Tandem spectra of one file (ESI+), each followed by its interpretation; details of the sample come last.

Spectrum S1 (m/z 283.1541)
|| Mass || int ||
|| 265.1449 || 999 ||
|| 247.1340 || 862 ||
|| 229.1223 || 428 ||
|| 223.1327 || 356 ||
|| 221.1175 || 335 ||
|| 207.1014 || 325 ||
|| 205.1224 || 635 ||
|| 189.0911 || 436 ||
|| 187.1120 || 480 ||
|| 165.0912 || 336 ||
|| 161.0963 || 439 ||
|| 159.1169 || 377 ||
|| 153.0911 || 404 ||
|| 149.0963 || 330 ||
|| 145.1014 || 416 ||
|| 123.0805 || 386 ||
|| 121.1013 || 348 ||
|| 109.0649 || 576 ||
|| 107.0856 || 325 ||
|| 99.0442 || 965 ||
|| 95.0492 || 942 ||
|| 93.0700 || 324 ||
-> Likely formula C15H22O5 ([M+H]+, ion C15H23O5+). Eluted at 4.2 min.
Ranked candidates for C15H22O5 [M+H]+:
- artemisinin, CC1CCC2C(C)C(=O)OC3OC4(C)CCC1C32OO4: 0.24
- CCC1C(=O)OC2OC3(C)CCC4CCCC1C42OO3: 0.07
- CC1COC2OC3(C)CCC4C(C)C(=O)CC1C24OO3: 0.06
- CC1CCC2CC(=O)OC3(C)OC4(C)CCC1C23OO4: 0.06
- CC12CC3OC4CCC(=O)OC4CC3OC1CCCO2: 0.05
- none of these: 0.52
Fragment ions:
- 247.1340 C15H19O3+ loss of 2 H2O
- 229.1223 C15H17O2+ loss of 3 H2O
- 223.1327 C13H19O3+ loss of C2H4O2
- 221.1175 C13H17O3+ loss of C2H6O2
- 207.1014 C12H15O3+ loss of C3H8O2
- 205.1224 C13H17O2+ loss of C2H6O3
- 189.0911 C12H13O2+ loss of C3H10O3
- 187.1120 C13H15O+ loss of C2H8O4
- 165.0912 C10H13O2+
- 161.0963 C11H13O+
- 159.1169 C12H15+
- 153.0911 C9H13O2+
- 149.0963 C10H13O+
- 145.1014 C11H13+
- 123.0805 C8H11O+
- 121.1013 C9H13+
- 109.0649 C7H9O+
- 107.0856 C8H11+
- 99.0442 C5H7O2+
- 95.0492 C6H7O+
- 93.0700 C7H9+

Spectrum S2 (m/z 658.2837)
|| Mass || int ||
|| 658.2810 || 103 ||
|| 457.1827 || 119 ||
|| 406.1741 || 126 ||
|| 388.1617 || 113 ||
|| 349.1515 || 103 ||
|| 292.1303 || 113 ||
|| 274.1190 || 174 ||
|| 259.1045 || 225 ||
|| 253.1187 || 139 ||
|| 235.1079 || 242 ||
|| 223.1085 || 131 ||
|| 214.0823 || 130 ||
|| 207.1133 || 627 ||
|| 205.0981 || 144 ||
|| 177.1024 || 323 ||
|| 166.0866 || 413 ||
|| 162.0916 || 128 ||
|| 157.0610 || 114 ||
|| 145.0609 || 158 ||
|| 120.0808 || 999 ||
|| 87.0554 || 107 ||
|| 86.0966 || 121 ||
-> Likely formula C30H39N7O10 ([M+H]+, ion C30H40N7O10+). Eluted at 4.3 min.
Fragment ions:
- 658.2810 precursor
- 349.1515 C16H21N4O5+
- 274.1190 C14H16N3O3+
- 259.1045 C9H15N4O5+
- 253.1187 C12H17N2O4+
- 235.1079 C12H15N2O3+
- 223.1085 C11H15N2O3+
- 214.0823 C8H12N3O4+
- 207.1133 C11H15N2O2+
- 205.0981 C11H13N2O2+
- 177.1024 C10H13N2O+
- 166.0866 C9H12NO2+
- 162.0916 C10H12NO+
- 157.0610 C6H9N2O3+
- 145.0609 C5H9N2O3+
- 120.0808 C8H10N+
- 87.0554 C3H7N2O+
- 86.0966 C5H12N+

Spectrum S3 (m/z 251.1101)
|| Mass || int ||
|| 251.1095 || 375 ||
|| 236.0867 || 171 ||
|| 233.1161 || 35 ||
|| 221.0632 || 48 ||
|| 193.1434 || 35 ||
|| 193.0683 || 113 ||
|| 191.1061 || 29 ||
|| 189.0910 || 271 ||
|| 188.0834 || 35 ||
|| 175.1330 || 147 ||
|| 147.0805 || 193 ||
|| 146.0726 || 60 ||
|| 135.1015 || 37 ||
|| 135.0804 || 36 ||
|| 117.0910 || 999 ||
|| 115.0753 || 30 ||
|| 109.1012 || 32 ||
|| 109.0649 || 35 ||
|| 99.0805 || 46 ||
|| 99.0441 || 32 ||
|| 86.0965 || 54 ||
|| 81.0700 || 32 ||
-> Candidate ion formulas, none certain: C14H19O2S+ (80% of fragment height). Fragments with one fitting formula: 86.0965 C5H12N+. Eluted at 4.5 min.

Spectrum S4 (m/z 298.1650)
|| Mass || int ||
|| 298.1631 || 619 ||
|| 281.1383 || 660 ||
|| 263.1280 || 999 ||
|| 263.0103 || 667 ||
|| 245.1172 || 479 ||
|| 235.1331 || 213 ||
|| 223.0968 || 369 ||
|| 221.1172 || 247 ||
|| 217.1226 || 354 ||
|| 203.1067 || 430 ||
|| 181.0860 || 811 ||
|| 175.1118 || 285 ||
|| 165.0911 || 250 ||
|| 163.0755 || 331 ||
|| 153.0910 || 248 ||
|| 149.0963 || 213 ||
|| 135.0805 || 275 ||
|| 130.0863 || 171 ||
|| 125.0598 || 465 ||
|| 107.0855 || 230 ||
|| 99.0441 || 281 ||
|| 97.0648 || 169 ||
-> Losses from the precursor: NH3 to 281.1383, H2O + NH3 to 263.1280. Fragments with one fitting formula: 149.0963 C10H13O+, 135.0805 C9H11O+, 130.0863 C6H12NO2+, 125.0598 C7H9O2+, 107.0855 C8H11+, 99.0441 C5H7O2+, 97.0648 C6H9O+. Eluted at 5.3 min.

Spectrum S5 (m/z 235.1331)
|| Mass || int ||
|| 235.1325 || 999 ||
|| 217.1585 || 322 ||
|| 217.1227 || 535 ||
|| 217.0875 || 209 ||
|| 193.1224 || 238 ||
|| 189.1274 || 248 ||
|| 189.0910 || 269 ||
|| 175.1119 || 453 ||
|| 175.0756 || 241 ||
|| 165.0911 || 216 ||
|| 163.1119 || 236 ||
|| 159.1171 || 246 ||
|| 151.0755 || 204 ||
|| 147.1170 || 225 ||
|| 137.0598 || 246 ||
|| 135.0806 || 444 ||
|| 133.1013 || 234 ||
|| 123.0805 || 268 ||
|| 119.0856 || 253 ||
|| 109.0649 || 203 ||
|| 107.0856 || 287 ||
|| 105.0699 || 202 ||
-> Losses from the precursor: H2O to 217.1227, CH2O2 to 189.1274, C2H6O to 189.0910, C2H4O2 to 175.1119. Fragments with one fitting formula: 165.0911 C10H13O2+, 163.1119 C11H15O+, 159.1171 C12H15+, 151.0755 C9H11O2+, 147.1170 C11H15+, 137.0598 C8H9O2+, 135.0806 C9H11O+, 133.1013 C10H13+, 123.0805 C8H11O+, 119.0856 C9H11+, 109.0649 C7H9O+, 107.0856 C8H11+, 105.0699 C8H9+. Eluted at 6.2 min.

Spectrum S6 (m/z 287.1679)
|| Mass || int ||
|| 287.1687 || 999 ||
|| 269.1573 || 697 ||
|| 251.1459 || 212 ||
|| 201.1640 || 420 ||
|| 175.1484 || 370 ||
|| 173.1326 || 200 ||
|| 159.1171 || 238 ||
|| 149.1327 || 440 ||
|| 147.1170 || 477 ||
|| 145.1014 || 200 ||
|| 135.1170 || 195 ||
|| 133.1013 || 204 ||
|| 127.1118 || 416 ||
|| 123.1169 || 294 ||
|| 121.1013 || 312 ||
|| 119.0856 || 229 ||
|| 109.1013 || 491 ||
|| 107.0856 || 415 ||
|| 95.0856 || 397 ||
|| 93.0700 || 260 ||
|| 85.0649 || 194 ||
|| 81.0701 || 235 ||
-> Ion formula probably C15H27O3S+. A better scan would help confirm this. Eluted at 6.5 min.
Fragment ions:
- 287.1687 precursor
- 269.1573 C15H25O2S+ loss of H2O
- 251.1459 C15H23OS+ loss of 2 H2O
- 201.1640 C15H21+ loss of H6O3S
- 175.1484 C13H19+
- 173.1326 C13H17+
- 159.1171 C12H15+
- 149.1327 C11H17+
- 147.1170 C11H15+
- 145.1014 C11H13+
- 135.1170 C10H15+
- 133.1013 C10H13+
- 127.1118 C8H15O+
- 123.1169 C9H15+
- 121.1013 C9H13+
- 119.0856 C9H11+
- 109.1013 C8H13+
- 107.0856 C8H11+
- 95.0856 C7H11+
- 93.0700 C7H9+
- 85.0649 C5H9O+
- 81.0701 C6H9+

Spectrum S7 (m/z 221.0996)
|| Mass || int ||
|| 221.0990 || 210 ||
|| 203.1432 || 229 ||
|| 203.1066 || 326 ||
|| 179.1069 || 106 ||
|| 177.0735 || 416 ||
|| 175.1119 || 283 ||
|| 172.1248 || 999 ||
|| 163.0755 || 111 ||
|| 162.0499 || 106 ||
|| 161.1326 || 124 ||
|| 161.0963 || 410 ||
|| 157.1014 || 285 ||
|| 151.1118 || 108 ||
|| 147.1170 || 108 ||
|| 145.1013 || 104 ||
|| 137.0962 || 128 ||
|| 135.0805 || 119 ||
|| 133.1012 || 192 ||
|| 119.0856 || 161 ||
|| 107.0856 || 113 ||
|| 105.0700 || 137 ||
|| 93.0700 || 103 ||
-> Ion formula probably C13H17OS+. Eluted at 6.7 min.
Fragment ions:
- 221.0990 precursor
- 177.0735 C11H13S+ loss of C2H4O
- 175.1119 C12H15O+ loss of CH2S
- 172.1248 C13H16+•
- 162.0499 C10H10S+•
- 161.1326 C12H17+ loss of COS
- 161.0963 C11H13O+ loss of C2H4S
- 157.1014 C12H13+ loss of CH4OS
- 151.1118 C10H15O+ loss of C3H2S
- 147.1170 C11H15+ loss of C2H2OS
- 145.1013 C11H13+ loss of C2H4OS
- 137.0962 C9H13O+ loss of C4H4S
- 135.0805 C9H11O+ loss of C4H6S
- 133.1012 C10H13+ loss of C3H4OS
- 119.0856 C9H11+
- 107.0856 C8H11+
- 105.0700 C8H9+
- 93.0700 C7H9+

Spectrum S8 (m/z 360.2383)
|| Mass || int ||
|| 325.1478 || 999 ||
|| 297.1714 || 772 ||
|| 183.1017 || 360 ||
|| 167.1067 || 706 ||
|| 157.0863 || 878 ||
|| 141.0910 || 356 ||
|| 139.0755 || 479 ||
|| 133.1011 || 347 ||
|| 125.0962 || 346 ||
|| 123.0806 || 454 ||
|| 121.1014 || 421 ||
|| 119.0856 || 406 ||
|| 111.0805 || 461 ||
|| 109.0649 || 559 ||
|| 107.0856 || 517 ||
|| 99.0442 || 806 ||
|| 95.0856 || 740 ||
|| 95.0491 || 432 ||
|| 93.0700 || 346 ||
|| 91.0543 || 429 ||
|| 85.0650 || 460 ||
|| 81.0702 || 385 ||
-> The ion is C18H34NO6+. Eluted at 7.3 min.
Fragment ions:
- 183.1017 C10H15O3+
- 167.1067 C10H15O2+
- 157.0863 C8H13O3+
- 141.0910 C8H13O2+
- 139.0755 C8H11O2+
- 133.1011 C10H13+
- 125.0962 C8H13O+
- 123.0806 C8H11O+
- 121.1014 C9H13+
- 119.0856 C9H11+
- 111.0805 C7H11O+
- 109.0649 C7H9O+
- 107.0856 C8H11+
- 99.0442 C5H7O2+
- 95.0856 C7H11+
- 95.0491 C6H7O+
- 93.0700 C7H9+
- 91.0543 C7H7+
- 85.0650 C5H9O+
- 81.0702 C6H9+

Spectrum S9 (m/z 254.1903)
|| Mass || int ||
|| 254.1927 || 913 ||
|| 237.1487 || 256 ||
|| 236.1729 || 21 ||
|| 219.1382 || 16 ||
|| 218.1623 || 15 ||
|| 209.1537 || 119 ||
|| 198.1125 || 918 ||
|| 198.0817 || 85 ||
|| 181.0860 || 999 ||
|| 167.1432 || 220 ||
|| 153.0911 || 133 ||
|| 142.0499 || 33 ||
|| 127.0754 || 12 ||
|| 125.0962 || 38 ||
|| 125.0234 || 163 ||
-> Unknown. Eluted at 7.8 min.

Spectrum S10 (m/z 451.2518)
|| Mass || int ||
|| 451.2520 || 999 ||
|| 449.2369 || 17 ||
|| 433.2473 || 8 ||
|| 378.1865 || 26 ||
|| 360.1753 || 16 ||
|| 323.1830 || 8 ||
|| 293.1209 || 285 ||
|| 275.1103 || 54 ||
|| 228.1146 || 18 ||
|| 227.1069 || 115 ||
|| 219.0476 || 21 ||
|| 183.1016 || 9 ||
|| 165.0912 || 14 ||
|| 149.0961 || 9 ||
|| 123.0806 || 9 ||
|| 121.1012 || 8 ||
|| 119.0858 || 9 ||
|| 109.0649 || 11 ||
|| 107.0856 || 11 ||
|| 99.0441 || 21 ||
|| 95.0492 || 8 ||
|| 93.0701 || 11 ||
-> Candidate ion formulas, none certain: C25H39O5S+ (97% of fragment height). The first would be C25H38O5S as [M+H]+. If C25H39O5S+: fragment formulas: 293.1209 C16H21O3S+, 275.1103 C16H19O2S+, 227.1069 C15H15O2+, 219.0476 C12H11O2S+, 165.0912 C10H13O2+, 99.0441 C5H7O2+. Eluted at 7.8 min.

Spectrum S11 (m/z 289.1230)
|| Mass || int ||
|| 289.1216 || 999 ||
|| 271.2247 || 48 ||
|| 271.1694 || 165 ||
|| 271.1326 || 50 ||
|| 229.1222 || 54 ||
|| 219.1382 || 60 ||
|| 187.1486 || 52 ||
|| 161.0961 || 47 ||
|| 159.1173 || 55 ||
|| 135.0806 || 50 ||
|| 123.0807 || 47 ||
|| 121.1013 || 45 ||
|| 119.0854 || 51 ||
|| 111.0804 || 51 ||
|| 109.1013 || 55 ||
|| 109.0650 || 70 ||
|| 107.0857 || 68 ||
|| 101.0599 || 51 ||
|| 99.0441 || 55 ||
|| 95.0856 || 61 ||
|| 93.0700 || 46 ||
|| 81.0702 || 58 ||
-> Fragments with one fitting formula: 135.0806 C9H11O+, 123.0807 C8H11O+, 121.1013 C9H13+, 119.0854 C9H11+, 111.0804 C7H11O+, 109.1013 C8H13+, 109.0650 C7H9O+, 107.0857 C8H11+, 101.0599 C5H9O2+, 99.0441 C5H7O2+, 95.0856 C7H11+, 93.0700 C7H9+, 81.0702 C6H9+. Eluted at 7.9 min.

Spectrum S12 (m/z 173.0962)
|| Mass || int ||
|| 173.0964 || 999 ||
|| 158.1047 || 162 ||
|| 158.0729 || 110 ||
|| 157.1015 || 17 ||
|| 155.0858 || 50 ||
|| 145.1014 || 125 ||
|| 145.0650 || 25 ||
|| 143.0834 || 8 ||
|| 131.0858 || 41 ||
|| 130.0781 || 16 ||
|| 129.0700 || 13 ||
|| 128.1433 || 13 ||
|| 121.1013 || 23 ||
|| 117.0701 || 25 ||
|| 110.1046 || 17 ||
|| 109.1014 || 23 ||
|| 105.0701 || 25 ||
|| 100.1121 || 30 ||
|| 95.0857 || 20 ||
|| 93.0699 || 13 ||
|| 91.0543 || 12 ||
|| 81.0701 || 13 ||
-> The ion is C12H13O+. Eluted at 8.0 min.
Fragment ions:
- 173.0964 precursor
- 158.0729 C11H10O+•
- 155.0858 C12H11+ loss of H2O
- 145.1014 C11H13+ loss of CO
- 145.0650 C10H9O+ loss of C2H4
- 131.0858 C10H11+ loss of C2H2O
- 130.0781 C10H10+•
- 129.0700 C10H9+ loss of C2H4O
- 117.0701 C9H9+ loss of C3H4O
- 105.0701 C8H9+ loss of C4H4O
- 93.0699 C7H9+ loss of C5H4O
- 91.0543 C7H7+ loss of C5H6O
- 81.0701 C6H9+ loss of C6H4O

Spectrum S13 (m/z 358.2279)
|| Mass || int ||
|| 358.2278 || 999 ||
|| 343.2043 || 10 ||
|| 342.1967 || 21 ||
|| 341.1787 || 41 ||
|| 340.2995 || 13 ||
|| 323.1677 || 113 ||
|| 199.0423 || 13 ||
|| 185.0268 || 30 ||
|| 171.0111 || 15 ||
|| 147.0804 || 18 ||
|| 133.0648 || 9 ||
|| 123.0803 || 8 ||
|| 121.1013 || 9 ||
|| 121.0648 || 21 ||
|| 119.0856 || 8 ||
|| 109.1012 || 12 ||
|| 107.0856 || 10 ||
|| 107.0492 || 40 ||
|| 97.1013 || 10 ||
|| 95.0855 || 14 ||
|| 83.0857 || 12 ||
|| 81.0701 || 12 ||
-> Fragments with one fitting formula: 123.0803 C8H11O+, 121.1013 C9H13+, 121.0648 C8H9O+, 119.0856 C9H11+, 109.1012 C8H13+, 107.0856 C8H11+, 107.0492 C7H7O+, 97.1013 C7H13+, 95.0855 C7H11+, 83.0857 C6H11+, 81.0701 C6H9+. Eluted at 9.2 min.

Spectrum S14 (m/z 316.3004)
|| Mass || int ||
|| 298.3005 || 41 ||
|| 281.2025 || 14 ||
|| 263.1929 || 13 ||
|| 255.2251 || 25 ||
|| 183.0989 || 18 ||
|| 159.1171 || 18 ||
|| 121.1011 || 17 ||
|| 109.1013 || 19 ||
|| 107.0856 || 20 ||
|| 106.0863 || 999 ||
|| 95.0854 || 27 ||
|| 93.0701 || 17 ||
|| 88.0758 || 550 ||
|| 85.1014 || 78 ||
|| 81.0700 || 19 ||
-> Ion formula probably C22H38N+. Another ion of the same compound would help confirm this. Eluted at 9.7 min.

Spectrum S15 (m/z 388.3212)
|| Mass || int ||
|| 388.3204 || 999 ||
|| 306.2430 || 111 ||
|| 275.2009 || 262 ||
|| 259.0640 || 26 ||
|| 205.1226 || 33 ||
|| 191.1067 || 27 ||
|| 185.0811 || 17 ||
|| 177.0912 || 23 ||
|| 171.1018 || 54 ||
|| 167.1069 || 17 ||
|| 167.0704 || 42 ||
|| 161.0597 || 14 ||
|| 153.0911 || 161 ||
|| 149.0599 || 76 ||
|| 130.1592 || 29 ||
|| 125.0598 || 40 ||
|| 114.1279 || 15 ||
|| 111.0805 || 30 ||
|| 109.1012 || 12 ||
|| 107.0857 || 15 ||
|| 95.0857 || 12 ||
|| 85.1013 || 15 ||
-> Ion formula probably C25H42NO2+. Eluted at 9.7 min.
Fragment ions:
- 388.3204 precursor
- 306.2430 C19H32NO2+ loss of C6H10
- 275.2009 C18H27O2+
- 205.1226 C13H17O2+
- 191.1067 C12H15O2+
- 177.0912 C11H13O2+
- 167.1069 C10H15O2+
- 161.0597 C10H9O2+
- 153.0911 C9H13O2+
- 149.0599 C9H9O2+
- 130.1592 C8H20N+
- 125.0598 C7H9O2+
- 114.1279 C7H16N+
- 111.0805 C7H11O+
- 109.1012 C8H13+
- 107.0857 C8H11+
- 95.0857 C7H11+
- 85.1013 C6H13+

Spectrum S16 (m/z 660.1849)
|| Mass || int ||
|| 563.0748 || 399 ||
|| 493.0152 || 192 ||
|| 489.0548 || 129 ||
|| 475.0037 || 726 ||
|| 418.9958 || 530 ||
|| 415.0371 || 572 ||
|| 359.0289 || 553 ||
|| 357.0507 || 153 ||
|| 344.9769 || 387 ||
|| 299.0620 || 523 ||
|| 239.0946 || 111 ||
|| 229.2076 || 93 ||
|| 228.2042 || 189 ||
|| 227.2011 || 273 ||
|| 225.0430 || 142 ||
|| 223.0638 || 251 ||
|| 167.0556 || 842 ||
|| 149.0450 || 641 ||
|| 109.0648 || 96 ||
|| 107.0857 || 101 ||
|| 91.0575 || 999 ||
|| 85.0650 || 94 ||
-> Fragments with one fitting formula: 149.0450 C5H9O5+, 109.0648 C7H9O+, 107.0857 C8H11+, 85.0650 C5H9O+. Eluted at 10.6 min.

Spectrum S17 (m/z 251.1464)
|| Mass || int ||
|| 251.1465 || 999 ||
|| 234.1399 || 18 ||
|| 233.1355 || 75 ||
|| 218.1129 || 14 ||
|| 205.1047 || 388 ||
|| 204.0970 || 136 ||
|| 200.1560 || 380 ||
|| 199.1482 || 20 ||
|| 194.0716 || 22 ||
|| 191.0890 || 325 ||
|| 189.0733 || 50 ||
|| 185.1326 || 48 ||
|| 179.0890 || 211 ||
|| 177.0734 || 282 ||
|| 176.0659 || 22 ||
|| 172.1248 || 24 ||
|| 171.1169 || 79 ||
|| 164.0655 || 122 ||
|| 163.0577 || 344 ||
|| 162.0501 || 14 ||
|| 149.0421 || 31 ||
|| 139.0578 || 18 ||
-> Ion formula probably C15H23OS+. Eluted at 11.3 min.
Fragment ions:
- 251.1465 precursor
- 233.1355 C15H21S+ loss of H2O
- 205.1047 C13H17S+ loss of C2H6O
- 204.0970 C13H16S+•
- 200.1560 C15H20+•
- 199.1482 C15H19+ loss of H4OS
- 191.0890 C12H15S+ loss of C3H8O
- 189.0733 C12H13S+ loss of C3H10O
- 185.1326 C14H17+ loss of CH6OS
- 179.0890 C11H15S+ loss of C4H8O
- 177.0734 C11H13S+ loss of C4H10O
- 171.1169 C13H15+ loss of C2H8OS
- 164.0655 C10H12S+•
- 163.0577 C10H11S+ loss of C5H12O
- 149.0421 C9H9S+
- 139.0578 C8H11S+

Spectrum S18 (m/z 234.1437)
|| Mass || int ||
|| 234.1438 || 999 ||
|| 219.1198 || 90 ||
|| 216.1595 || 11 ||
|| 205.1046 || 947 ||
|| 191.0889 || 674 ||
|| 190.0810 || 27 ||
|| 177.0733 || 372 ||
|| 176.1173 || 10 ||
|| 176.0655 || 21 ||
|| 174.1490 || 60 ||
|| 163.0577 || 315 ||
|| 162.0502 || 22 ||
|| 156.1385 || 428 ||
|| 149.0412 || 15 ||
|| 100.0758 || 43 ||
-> Fragments with one fitting formula: 156.1385 C9H18NO+. Eluted at 11.3 min.

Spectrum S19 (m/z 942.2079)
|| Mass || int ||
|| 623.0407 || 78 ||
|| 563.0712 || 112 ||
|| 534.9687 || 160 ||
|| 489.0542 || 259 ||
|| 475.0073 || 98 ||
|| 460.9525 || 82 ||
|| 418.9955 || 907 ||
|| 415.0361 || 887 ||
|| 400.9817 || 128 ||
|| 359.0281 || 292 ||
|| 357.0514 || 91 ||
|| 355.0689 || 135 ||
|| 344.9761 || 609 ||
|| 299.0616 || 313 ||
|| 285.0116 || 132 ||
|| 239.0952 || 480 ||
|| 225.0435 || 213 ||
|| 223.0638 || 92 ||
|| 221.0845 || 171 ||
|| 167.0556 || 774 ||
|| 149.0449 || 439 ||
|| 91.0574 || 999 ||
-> Reads as siloxane background ion. Eluted at 11.6 min.

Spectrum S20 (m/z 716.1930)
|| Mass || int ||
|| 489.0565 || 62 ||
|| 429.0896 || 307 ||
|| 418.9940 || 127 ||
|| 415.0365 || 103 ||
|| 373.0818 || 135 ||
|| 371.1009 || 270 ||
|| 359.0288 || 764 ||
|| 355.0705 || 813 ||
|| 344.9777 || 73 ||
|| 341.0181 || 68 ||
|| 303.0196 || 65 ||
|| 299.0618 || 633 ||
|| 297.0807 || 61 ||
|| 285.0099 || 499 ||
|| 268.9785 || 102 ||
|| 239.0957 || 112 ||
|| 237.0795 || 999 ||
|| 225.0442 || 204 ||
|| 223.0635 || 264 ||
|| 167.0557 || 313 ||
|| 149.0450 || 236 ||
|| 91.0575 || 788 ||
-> Reads as siloxane background ion. Eluted at 11.7 min.

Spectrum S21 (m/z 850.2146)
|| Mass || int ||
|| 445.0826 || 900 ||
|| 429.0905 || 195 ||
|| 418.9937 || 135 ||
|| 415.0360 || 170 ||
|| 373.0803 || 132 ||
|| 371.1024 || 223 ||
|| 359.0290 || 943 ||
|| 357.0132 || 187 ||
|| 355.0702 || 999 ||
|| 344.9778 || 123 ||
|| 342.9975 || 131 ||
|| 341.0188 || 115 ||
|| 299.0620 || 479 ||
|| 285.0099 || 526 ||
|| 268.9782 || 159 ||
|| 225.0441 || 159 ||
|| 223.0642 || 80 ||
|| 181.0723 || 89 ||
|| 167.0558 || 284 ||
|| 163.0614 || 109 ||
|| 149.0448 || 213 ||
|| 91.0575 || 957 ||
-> Reads as siloxane background ion. Eluted at 11.8 min.

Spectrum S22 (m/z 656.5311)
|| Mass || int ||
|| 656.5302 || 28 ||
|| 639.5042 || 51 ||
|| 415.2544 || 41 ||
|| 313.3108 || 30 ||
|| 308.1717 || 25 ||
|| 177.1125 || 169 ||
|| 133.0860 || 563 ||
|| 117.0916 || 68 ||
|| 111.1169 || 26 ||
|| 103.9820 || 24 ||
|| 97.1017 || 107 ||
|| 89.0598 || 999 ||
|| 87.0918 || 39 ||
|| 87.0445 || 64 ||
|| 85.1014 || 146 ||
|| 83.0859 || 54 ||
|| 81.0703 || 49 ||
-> [M+NH4]+ of C34H70O10; a weak lead is CCCCCCCCCCCCCCCCOCCOCCOCCOCCOCCOCCOCCOCCOCCO or something close to it. Class: Organooxygen compounds. Eluted at 12.0 min.
Ranked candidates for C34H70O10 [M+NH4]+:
- CCCCCCCCCCCCCCCCOCCOCCOCCOCCOCCOCCOCCOCCOCCO: 0.67
- none of these: 0.33
Fragment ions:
- 656.5302 precursor
- 639.5042 C34H71O10+ loss of NH3
- 415.2544 C18H39O10+
- 117.0916 C6H13O2+
- 97.1017 C7H13+
- 87.0445 C4H7O2+
- 85.1014 C6H13+
- 83.0859 C6H11+
- 81.0703 C6H9+

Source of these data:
Source given for the study: environmental samples
Instrument: Q Exactive
Study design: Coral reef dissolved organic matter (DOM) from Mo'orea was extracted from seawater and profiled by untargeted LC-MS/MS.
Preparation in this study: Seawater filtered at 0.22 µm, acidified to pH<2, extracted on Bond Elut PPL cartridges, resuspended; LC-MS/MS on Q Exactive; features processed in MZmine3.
Method: Q Exactive LC-MS/MS, PPL extract
Material: seawater DOM (PPL extract)
Setting: coral reef, Mo'orea
Project: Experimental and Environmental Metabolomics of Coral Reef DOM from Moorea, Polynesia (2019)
